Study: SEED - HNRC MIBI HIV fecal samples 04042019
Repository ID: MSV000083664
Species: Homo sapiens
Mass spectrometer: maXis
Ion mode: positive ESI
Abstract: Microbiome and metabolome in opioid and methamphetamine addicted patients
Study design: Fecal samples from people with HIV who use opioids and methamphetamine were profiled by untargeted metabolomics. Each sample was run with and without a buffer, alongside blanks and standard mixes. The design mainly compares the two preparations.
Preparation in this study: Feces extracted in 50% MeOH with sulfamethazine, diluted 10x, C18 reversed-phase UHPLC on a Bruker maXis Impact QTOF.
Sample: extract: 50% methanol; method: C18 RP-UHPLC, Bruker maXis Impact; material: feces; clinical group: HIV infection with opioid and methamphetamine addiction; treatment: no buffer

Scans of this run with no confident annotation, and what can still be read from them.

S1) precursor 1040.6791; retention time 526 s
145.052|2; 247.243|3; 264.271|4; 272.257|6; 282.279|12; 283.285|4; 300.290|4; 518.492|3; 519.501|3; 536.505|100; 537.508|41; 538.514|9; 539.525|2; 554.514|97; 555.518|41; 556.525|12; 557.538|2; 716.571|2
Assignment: Best ion formula, uncertain: C52H98NO19+. Much of the strong signal is not assigned to this ion.

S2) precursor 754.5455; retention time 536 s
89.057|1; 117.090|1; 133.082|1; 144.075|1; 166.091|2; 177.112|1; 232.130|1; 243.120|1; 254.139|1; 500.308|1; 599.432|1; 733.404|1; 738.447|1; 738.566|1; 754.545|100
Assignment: Composition C40H77NNaO10+; not identified further. This ion alone may not settle the call.

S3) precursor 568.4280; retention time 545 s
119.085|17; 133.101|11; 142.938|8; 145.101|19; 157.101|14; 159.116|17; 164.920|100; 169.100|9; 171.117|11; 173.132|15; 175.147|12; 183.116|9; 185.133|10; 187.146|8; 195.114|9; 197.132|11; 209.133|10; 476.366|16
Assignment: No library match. Formula: undetermined. Low-mass fragments fit 157.101 C12H13+, 145.101 C11H13+, 119.085 C9H11+.

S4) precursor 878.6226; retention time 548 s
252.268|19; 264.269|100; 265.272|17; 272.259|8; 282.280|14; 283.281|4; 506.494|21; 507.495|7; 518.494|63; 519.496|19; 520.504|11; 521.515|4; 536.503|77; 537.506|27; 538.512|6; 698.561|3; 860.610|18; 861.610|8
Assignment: A weak lead: Hex2Cer 34:1;O3, C46H87NO14, [M+H]+. (p = 0.89)

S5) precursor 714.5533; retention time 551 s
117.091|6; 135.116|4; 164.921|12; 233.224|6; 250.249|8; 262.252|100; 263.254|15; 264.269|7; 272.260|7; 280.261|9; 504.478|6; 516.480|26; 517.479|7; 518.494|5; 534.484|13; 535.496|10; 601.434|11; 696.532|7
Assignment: A weak lead: HexCer 34:2;O3, C40H75NO9, [M+H]+. (p = 0.51)

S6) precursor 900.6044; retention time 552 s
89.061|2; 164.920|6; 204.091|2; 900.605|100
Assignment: Composition C46H87NNaO14+; not identified further. This ion alone may not settle the call.

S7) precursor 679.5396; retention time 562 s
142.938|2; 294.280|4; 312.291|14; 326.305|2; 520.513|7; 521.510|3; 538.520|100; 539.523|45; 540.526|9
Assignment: A weak lead: PE-Cer 34:0;O3, C36H75N2O7P, [M+H]+. (p = 0.63)

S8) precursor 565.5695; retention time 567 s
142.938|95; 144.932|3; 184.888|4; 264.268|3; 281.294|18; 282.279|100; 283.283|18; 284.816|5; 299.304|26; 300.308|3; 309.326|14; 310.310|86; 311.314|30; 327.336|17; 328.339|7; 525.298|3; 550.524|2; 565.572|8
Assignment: [M+H]+ of C36H72N2O2; probably N-[2-(hexadecanoylamino)ethyl]octadecanamide, CCCCCCCCCCCCCCCCCC(=O)NCCNC(=O)CCCCCCCCCCCCCCC or a near isomer. (p = 0.71).
Candidates for C36H72N2O2 [M+H]+, with the chance of each: N-[2-(hexadecanoylamino)ethyl]octadecanamide, CCCCCCCCCCCCCCCCCC(=O)NCCNC(=O)CCCCCCCCCCCCCCC, p=0.71; something else, p=0.29

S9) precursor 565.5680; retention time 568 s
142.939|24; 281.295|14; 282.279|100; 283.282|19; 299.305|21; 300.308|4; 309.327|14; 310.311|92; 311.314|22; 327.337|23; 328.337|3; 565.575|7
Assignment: [M+H]+ of C36H72N2O2; probably N-[2-(hexadecanoylamino)ethyl]octadecanamide, CCCCCCCCCCCCCCCCCC(=O)NCCNC(=O)CCCCCCCCCCCCCCC or a near isomer. Likely class: Fatty Acyls. (p = 0.73).
Candidates for C36H72N2O2 [M+H]+, with the chance of each: N-[2-(hexadecanoylamino)ethyl]octadecanamide, CCCCCCCCCCCCCCCCCC(=O)NCCNC(=O)CCCCCCCCCCCCCCC, p=0.73; something else, p=0.27

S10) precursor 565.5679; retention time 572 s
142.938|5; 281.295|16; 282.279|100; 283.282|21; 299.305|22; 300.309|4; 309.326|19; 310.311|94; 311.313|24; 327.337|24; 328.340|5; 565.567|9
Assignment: [M+H]+ of C36H72N2O2; probably N-[2-(hexadecanoylamino)ethyl]octadecanamide, CCCCCCCCCCCCCCCCCC(=O)NCCNC(=O)CCCCCCCCCCCCCCC or a near isomer. Likely class: Fatty Acyls. (p = 0.73).
Candidates for C36H72N2O2 [M+H]+, with the chance of each: N-[2-(hexadecanoylamino)ethyl]octadecanamide, CCCCCCCCCCCCCCCCCC(=O)NCCNC(=O)CCCCCCCCCCCCCCC, p=0.73; something else, p=0.27

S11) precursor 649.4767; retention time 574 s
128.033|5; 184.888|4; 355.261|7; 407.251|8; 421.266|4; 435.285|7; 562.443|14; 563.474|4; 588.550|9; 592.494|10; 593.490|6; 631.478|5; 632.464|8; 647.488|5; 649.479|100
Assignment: Likely formula C35H66N2O7 ([M+Na]+, ion C35H66N2NaO7+). Likely class: Carboxylic acids and derivatives. This scan alone may not settle the call. (p = 0.92).
Candidates for C35H66N2O7 [M+Na]+, with the chance of each: CCCCCCCCCCCCCCC(=O)OC(CCCCCCC)CCCCCCC(=O)NCC(=O)NC(CO)C(=O)O, p=0.08; CC(C)CCCCCCCCCCCC(=O)OC(CCCCCCCCCC(C)C)CC(=O)NCC(=O)NC(CO)C(=O)O (in silico), p=0.06; NAGlySer 14:0/16:0, CCCCCCCCCCCCCC(=O)OC(CCCCCCCC)CCCCCCC(=O)NCC(=O)NC(CO)C(=O)O, p=0.06; CC(C)CCCCCCCCCCC(=O)OC(CCCCCCCCCCC(C)C)CC(=O)NCC(=O)NC(CO)C(=O)O (in silico), p=0.04; something else, p=0.76

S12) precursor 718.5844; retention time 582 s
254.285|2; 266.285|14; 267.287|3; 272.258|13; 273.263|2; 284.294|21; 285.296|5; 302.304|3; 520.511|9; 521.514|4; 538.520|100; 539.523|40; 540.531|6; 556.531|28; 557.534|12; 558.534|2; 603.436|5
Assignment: A weak lead: HexCer 34:0;O3, C40H79NO9, [M+H]+. (p = 0.57)

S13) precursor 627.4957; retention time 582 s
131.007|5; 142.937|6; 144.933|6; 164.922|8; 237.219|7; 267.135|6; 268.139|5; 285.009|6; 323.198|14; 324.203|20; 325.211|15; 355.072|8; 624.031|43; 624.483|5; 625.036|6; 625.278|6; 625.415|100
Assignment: Composition C35H67N2O7+; not identified further. This scan alone may not settle the call. Much of the strong signal is not assigned to this ion.

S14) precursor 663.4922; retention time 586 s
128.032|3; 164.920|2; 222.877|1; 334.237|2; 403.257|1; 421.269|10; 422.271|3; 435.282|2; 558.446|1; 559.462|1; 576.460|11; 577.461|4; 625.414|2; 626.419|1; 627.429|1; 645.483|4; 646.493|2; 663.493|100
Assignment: [M+Na]+ of C36H68N2O7; a weak lead is Topostin D (D640), CCCCCCCCCCCCCC(CC(=O)NCC(=O)NC(CO)C(=O)O)OC(=O)CCCCCCCCCCCC(C)C or something close to it. (p = 0.52).
Candidates for C36H68N2O7 [M+Na]+, with the chance of each: CC(C)CCCCCCCCCCCC(=O)OC(CCCCCCCCCCC(C)C)CC(=O)NCC(=O)NC(CO)C(=O)O, p=0.30; Topostin D (D640), CCCCCCCCCCCCCC(CC(=O)NCC(=O)NC(CO)C(=O)O)OC(=O)CCCCCCCCCCCC(C)C, p=0.11; NAGlySer 15:0/16:0, CCCCCCCCCCCCCCC(=O)OC(CCCCCCCC)CCCCCCC(=O)NCC(=O)NC(CO)C(=O)O, p=0.04; CC(C)CCCCCCCCCCCC(CC(=O)NCC(=O)NC(CO)C(=O)O)OC(=O)CCCCCCCCCCC(C)C (in silico), p=0.03; something else, p=0.52

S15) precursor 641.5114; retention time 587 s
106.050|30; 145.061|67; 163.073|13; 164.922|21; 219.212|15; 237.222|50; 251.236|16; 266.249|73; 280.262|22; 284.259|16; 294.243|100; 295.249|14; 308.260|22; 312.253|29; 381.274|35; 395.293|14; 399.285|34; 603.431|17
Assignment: Likely formula C36H68N2O7 ([M+H]+, ion C36H69N2O7+). Likely class: Carboxylic acids and derivatives. (p = 0.96).
Candidates for C36H68N2O7 [M+H]+, with the chance of each: Topostin D (D640), CCCCCCCCCCCCCC(CC(=O)NCC(=O)NC(CO)C(=O)O)OC(=O)CCCCCCCCCCCC(C)C, p=0.21; CC(C)CCCCCCCCCCCC(=O)OC(CCCCCCCCCCC(C)C)CC(=O)NCC(=O)NC(CO)C(=O)O, p=0.20; NAGlySer 15:0/16:0, CCCCCCCCCCCCCCC(=O)OC(CCCCCCCC)CCCCCCC(=O)NCC(=O)NC(CO)C(=O)O, p=0.13; something else, p=0.46

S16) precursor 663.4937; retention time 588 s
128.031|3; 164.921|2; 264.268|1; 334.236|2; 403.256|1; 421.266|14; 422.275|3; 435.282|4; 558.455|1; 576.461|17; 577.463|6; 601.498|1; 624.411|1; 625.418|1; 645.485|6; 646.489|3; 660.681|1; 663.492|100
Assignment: [M+Na]+ of C36H68N2O7; a weak lead is Topostin D (D640), CCCCCCCCCCCCCC(CC(=O)NCC(=O)NC(CO)C(=O)O)OC(=O)CCCCCCCCCCCC(C)C or something close to it. Likely class: Carboxylic acids and derivatives. (p = 0.52).
Candidates for C36H68N2O7 [M+Na]+, with the chance of each: CC(C)CCCCCCCCCCCC(=O)OC(CCCCCCCCCCC(C)C)CC(=O)NCC(=O)NC(CO)C(=O)O, p=0.30; Topostin D (D640), CCCCCCCCCCCCCC(CC(=O)NCC(=O)NC(CO)C(=O)O)OC(=O)CCCCCCCCCCCC(C)C, p=0.11; NAGlySer 15:0/16:0, CCCCCCCCCCCCCCC(=O)OC(CCCCCCCC)CCCCCCC(=O)NCC(=O)NC(CO)C(=O)O, p=0.04; CC(C)CCCCCCCCCCCC(CC(=O)NCC(=O)NC(CO)C(=O)O)OC(=O)CCCCCCCCCCC(C)C (in silico), p=0.03; something else, p=0.52

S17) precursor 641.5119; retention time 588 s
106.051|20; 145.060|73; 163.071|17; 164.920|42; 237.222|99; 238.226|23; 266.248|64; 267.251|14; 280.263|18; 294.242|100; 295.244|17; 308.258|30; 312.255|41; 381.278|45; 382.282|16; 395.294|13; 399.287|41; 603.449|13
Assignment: Composition C36H69N2O7+; not identified further. This scan alone may not settle the call. (p = 0.98)

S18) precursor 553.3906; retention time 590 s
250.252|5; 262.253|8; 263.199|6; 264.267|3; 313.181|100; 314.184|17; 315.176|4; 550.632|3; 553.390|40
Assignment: Likely formula C30H58O5S ([M+Na]+, ion C30H58NaO5S+). (p = 0.70).
Candidates for C30H58O5S [M+Na]+, with the chance of each: Didodecyl 3,3'-sulphinylbispropionate, CCCCCCCCCCCCOC(=O)CC[S+]([O-])CCC(=O)OCCCCCCCCCCCC, p=0.37; something else, p=0.63

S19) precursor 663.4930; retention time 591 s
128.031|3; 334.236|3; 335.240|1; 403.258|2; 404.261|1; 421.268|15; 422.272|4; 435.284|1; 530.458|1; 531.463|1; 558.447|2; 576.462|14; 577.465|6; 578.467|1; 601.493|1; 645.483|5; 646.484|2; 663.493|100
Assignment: [M+Na]+ of C36H68N2O7; a weak lead is Topostin D (D640), CCCCCCCCCCCCCC(CC(=O)NCC(=O)NC(CO)C(=O)O)OC(=O)CCCCCCCCCCCC(C)C or something close to it. Likely class: Carboxylic acids and derivatives. (p = 0.53).
Candidates for C36H68N2O7 [M+Na]+, with the chance of each: CC(C)CCCCCCCCCCCC(=O)OC(CCCCCCCCCCC(C)C)CC(=O)NCC(=O)NC(CO)C(=O)O, p=0.30; Topostin D (D640), CCCCCCCCCCCCCC(CC(=O)NCC(=O)NC(CO)C(=O)O)OC(=O)CCCCCCCCCCCC(C)C, p=0.11; NAGlySer 15:0/16:0, CCCCCCCCCCCCCCC(=O)OC(CCCCCCCC)CCCCCCC(=O)NCC(=O)NC(CO)C(=O)O, p=0.04; CC(C)CCCCCCCCCCCC(CC(=O)NCC(=O)NC(CO)C(=O)O)OC(=O)CCCCCCCCCCC(C)C (in silico), p=0.03; something else, p=0.52

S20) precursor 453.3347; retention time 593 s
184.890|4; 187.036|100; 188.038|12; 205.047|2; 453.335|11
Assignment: Best ion formula, uncertain: C28H46NaO3+. (p = 0.58).
Candidates for C28H46O3 [M+Na]+, with the chance of each: Cc1c(O)cc2c(c1C=O)OC(C)(CCCC(C)CCCC(C)CCCC(C)C)CC2, p=0.11; Cc1cc(O)c(C=O)c2c1OC(C)(CCCC(C)CCCC(C)CCCC(C)C)CC2, p=0.10; CC(=O)c1c(O)ccc2c1OC(C)(CCCC(C)CCCC(C)CCCC(C)C)CC2, p=0.06; CC(=O)c1cc2c(cc1O)OC(C)(CCCC(C)CCCC(C)CCCC(C)C)CC2, p=0.04; something else, p=0.69

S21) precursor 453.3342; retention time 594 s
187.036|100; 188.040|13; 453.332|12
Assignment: Best ion formula, uncertain: C28H46NaO3+. (p = 0.58).
Candidates for C28H46O3 [M+Na]+, with the chance of each: Cc1c(O)cc2c(c1C=O)OC(C)(CCCC(C)CCCC(C)CCCC(C)C)CC2, p=0.11; Cc1cc(O)c(C=O)c2c1OC(C)(CCCC(C)CCCC(C)CCCC(C)C)CC2, p=0.10; CC(=O)c1c(O)ccc2c1OC(C)(CCCC(C)CCCC(C)CCCC(C)C)CC2, p=0.06; CC(=O)c1cc2c(cc1O)OC(C)(CCCC(C)CCCC(C)CCCC(C)C)CC2, p=0.04; something else, p=0.69

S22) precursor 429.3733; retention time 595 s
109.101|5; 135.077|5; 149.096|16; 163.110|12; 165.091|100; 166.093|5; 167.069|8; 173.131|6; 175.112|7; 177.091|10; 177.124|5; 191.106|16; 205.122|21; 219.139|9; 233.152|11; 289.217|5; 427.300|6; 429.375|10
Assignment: Best ion formula, uncertain: C29H49O2+. (p = 0.58).
Candidates, with the chance of each: Cc1c(C)c2c(c(C)c1O)C=CC(C)(CCCC(C)CCCC(C)CCCC(C)C)O2 as [M+H]+, p=0.30; Tocopherylquinone, CC1=C(C)C(=O)C(CCC(C)(O)CCCC(C)CCCC(C)CCCC(C)C)=C(C)C1=O as [M+H-H2O]+, p=0.07; something else, p=0.63

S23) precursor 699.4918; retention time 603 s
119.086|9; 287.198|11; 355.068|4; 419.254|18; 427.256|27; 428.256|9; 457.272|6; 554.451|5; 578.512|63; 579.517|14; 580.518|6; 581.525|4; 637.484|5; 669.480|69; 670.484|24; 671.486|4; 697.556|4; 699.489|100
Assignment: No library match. Formula: undetermined. Precursor loses CH2O to 669.480. Low-mass fragments fit 119.086 C9H11+.

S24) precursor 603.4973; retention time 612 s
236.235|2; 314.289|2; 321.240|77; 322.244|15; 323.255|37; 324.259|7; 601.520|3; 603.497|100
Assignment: Best ion formula, uncertain: C36H68NaO5+. (p = 0.80).
Candidates for C36H68O5 [M+Na]+, with the chance of each: [(Z,12R)-12-hydroxyoctadec-9-enoyl] 12-hydroxyoctadecanoate, CCCCCCC(O)CC=CCCCCCCCC(=O)OC(=O)CCCCCCCCCCC(O)CCCCCC, p=0.18; 12-(12-hydroxyoctadecanoyloxy)octadec-9-enoic acid, CCCCCCC(O)CCCCCCCCCCC(=O)OC(CC=CCCCCCCCC(=O)O)CCCCCC, p=0.09; something else, p=0.73

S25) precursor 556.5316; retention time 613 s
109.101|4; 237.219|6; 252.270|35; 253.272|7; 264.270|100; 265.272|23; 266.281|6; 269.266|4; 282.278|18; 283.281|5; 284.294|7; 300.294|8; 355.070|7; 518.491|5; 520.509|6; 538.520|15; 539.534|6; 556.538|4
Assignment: Likely formula C34H69NO4 ([M+H]+, ion C34H70NO4+). This scan alone may not settle the call. (p = 0.88)
